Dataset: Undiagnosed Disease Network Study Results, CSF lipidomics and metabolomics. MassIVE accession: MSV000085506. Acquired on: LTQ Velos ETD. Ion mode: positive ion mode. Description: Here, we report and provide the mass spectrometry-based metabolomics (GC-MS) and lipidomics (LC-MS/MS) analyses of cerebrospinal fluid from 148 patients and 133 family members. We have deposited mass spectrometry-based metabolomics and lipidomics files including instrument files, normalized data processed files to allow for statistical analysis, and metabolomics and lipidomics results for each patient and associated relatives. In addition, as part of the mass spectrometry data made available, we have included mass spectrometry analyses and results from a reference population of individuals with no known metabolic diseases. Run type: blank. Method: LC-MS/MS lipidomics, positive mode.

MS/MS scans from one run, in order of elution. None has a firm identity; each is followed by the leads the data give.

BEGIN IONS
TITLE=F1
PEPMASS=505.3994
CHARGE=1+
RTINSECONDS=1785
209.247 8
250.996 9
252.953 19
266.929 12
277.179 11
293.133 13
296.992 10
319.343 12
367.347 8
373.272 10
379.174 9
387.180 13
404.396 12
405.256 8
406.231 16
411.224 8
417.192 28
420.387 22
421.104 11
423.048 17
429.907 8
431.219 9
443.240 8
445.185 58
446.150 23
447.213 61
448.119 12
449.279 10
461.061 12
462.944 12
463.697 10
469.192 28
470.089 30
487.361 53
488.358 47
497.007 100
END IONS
Best ion formula, uncertain: C30H53N2O4+. This scan alone may not settle the call.

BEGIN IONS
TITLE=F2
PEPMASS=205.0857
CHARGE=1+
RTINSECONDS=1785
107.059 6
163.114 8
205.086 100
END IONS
Best ion formula, uncertain: C12H13O3+. This scan alone may not settle the call.

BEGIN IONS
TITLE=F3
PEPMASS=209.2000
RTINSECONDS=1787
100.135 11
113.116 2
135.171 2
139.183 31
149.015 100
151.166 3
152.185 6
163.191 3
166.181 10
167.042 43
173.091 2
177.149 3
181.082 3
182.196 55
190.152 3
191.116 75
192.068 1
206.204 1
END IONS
Best ion formula, uncertain: C13H25N2+. This scan alone may not settle the call. Some main peaks are unassigned, so the spectrum may be mixed.

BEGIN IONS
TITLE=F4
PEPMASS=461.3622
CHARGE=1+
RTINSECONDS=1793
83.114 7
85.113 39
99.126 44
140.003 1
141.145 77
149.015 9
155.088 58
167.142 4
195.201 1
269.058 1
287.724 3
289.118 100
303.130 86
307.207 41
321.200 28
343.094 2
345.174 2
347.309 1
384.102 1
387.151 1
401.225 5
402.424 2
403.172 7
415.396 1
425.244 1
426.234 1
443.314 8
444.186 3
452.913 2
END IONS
Best ion formula, uncertain: C29H49O4+. This ion alone may not settle the call. Some main peaks are unassigned, so the spectrum may be mixed.

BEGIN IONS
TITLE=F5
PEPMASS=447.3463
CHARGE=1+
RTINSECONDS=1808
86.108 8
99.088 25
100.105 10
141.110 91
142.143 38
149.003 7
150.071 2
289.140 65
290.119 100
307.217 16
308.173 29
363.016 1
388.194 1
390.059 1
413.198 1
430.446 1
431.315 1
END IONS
Best ion formula, uncertain: C28H47O4+. This scan alone may not settle the call. Some main peaks are unassigned, so the spectrum may be mixed.

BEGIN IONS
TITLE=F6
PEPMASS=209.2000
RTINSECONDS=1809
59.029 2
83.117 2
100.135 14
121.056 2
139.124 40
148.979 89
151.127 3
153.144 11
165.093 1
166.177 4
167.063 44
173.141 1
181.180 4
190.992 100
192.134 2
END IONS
Reads as siloxane background ion. This scan alone may not settle the call.

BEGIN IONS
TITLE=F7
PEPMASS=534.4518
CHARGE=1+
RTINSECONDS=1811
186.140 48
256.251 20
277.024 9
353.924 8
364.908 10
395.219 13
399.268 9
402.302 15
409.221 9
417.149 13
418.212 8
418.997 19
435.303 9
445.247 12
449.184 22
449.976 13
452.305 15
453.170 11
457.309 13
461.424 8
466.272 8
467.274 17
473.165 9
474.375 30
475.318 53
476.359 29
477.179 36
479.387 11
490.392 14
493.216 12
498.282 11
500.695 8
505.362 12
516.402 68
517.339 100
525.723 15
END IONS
Best ion formula, uncertain: C33H60NO4+. This scan alone may not settle the call.

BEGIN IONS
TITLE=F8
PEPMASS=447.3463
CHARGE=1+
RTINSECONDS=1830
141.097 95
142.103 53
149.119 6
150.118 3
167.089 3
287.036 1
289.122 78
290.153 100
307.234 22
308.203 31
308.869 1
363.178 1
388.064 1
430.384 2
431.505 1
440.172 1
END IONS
Best ion formula, uncertain: C28H47O4+. Some main peaks are unassigned, so the spectrum may be mixed.

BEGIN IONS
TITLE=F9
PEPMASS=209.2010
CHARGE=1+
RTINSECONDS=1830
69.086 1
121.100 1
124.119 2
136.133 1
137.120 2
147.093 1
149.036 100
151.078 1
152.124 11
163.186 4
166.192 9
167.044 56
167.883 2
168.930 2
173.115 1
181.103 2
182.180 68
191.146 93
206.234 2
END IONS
Reads as siloxane background ion. This scan alone may not settle the call.

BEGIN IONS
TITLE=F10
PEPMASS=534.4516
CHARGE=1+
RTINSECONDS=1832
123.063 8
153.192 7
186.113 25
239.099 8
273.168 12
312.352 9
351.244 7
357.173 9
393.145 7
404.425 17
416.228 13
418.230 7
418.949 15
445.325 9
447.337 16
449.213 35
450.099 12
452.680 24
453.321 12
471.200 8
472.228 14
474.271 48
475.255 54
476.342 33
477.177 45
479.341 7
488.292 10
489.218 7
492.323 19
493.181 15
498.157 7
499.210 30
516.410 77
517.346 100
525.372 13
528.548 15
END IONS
Best ion formula, uncertain: C33H60NO4+. This scan alone may not settle the call.

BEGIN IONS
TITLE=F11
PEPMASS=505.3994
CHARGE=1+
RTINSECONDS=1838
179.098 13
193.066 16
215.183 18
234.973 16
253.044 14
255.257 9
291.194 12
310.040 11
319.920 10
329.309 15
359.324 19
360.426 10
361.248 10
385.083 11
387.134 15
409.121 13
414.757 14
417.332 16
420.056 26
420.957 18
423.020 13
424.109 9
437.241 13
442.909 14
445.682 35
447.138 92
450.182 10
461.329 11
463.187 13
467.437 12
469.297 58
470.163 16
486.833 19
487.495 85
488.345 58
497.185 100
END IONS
Best ion formula, uncertain: C30H53N2O4+. This scan alone may not settle the call. Some main peaks are unassigned, so the spectrum may be mixed.

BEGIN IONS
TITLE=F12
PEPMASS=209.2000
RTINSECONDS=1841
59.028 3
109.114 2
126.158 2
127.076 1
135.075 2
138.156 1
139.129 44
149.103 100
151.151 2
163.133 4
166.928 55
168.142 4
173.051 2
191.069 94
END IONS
Reads as siloxane background ion. This scan alone may not settle the call.

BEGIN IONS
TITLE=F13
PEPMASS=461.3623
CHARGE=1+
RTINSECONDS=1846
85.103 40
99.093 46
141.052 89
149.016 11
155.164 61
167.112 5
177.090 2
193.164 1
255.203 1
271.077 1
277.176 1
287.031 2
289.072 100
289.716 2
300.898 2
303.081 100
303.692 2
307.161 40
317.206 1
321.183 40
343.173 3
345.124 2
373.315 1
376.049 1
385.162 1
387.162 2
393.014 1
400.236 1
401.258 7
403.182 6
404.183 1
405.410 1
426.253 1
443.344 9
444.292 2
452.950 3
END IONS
Small ions: 99.093 C5H11N2+, 85.103 C6H13+.

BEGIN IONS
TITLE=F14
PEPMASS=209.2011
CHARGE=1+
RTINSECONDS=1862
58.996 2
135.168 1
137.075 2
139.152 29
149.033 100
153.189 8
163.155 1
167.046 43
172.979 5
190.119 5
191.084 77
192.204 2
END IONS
Reads as siloxane background ion. This scan alone may not settle the call.

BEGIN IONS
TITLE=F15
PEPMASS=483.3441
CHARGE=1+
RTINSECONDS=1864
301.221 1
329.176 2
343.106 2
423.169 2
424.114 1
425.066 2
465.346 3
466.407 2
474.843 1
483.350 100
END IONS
Best ion formula, uncertain: C29H48NaO4+. This ion alone may not settle the call.

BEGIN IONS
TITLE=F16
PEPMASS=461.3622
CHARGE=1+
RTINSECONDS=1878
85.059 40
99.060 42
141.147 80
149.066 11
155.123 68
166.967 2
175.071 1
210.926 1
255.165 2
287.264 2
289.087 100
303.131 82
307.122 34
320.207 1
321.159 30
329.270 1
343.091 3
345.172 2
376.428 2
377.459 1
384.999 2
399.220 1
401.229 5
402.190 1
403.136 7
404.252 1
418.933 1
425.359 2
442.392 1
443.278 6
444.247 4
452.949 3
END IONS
Best ion formula, uncertain: C29H49O4+. This ion alone may not settle the call. Some main peaks are unassigned, so the spectrum may be mixed.
